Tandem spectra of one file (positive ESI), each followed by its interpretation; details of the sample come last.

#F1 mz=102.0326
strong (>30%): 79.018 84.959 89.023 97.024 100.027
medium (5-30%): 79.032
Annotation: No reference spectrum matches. Formula: undetermined. Small ions: 89.023 C3H5O3+. Eluted at 109 s.

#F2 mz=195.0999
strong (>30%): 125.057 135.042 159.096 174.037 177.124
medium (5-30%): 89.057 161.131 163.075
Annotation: Tentative composition C11H15O3+. Possibly formed in the source. Some main peaks are unassigned, so the spectrum may be mixed. Eluted at 144 s.

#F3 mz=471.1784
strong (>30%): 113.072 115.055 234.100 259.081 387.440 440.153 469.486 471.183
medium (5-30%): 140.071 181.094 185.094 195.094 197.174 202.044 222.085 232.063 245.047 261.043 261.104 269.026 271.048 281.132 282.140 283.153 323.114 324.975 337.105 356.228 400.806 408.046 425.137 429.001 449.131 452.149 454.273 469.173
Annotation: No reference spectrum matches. Formula: undetermined. Neutral losses: C2H6O to 425.137. Small ions: 115.055 C9H7+, 113.072 C5H9N2O+. Eluted at 151 s.

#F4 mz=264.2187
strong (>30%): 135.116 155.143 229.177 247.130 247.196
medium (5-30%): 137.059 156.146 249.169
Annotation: Tentative composition C13H30NO4+. Eluted at 314 s.

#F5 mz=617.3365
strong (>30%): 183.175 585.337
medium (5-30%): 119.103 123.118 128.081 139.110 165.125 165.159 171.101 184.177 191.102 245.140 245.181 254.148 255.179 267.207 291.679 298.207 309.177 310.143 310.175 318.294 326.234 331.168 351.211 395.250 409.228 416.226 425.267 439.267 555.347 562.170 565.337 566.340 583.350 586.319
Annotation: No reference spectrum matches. Formula: undetermined. Neutral losses: H2S to 583.350. Small ions: 123.118 C9H15+. Eluted at 327 s.

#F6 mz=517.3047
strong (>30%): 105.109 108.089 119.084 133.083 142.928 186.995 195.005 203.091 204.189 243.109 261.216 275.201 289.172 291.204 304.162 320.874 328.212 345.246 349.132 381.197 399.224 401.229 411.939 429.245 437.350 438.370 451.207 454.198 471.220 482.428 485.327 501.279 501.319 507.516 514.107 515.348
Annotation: Tentative composition C23H49O10S+. This ion alone may not settle the call. Some main peaks are unassigned, so the spectrum may be mixed. Eluted at 365 s.

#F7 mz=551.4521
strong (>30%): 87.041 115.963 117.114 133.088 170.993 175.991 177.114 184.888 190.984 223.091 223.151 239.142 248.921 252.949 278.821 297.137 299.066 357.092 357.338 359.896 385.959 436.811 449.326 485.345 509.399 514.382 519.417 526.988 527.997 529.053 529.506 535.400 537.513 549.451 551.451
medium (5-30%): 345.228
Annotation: Tentative composition C30H63O8+. Some main peaks are unassigned, so the spectrum may be mixed. Eluted at 494 s.

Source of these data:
Organism or sample type: Homo sapiens
MS platform: maXis
Treatment: personal products resumed
Clinical group: healthy
Material: skin swab, Face
Time: week 9
Method: C18 positive ESI, maXis Q-TOF
Title: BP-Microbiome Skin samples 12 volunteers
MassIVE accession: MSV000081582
